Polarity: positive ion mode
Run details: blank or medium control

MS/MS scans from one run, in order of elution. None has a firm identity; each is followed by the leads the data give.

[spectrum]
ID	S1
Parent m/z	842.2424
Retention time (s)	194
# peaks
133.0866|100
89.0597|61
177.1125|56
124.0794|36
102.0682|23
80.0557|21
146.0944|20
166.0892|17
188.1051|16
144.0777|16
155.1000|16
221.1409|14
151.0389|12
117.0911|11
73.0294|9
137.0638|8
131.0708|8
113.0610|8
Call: Low-mass fragments fit 133.0866 C6H13O3+, 131.0708 C6H11O3+, 117.0911 C6H13O2+, 89.0597 C4H9O2+. No formula scored well. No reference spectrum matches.

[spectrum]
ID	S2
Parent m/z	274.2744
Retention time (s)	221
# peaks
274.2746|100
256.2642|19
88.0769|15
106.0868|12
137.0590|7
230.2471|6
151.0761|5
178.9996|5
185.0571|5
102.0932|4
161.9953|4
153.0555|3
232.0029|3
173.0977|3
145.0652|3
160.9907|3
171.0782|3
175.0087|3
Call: C16H36NO2+; most likely C16H35NO2 as [M+H]+. No structure assigned.

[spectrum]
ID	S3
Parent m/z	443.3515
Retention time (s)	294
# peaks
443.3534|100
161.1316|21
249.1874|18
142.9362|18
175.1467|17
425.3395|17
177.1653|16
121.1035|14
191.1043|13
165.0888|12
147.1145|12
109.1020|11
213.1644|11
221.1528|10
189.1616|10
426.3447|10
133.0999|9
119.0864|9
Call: Ion formula C29H47O3+; adduct and structure open.

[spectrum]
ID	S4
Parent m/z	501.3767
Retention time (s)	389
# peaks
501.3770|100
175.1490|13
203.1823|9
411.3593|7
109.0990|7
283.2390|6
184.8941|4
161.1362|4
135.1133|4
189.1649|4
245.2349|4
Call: Best ion formula, uncertain: C32H53O2S+.

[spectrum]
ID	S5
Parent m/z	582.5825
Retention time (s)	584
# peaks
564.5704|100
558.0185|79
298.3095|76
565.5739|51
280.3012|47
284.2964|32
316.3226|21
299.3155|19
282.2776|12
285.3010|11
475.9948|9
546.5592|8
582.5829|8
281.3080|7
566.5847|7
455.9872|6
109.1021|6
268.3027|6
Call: Ion formula C37H76NO3+; adduct and structure open. This scan alone may not settle the call.
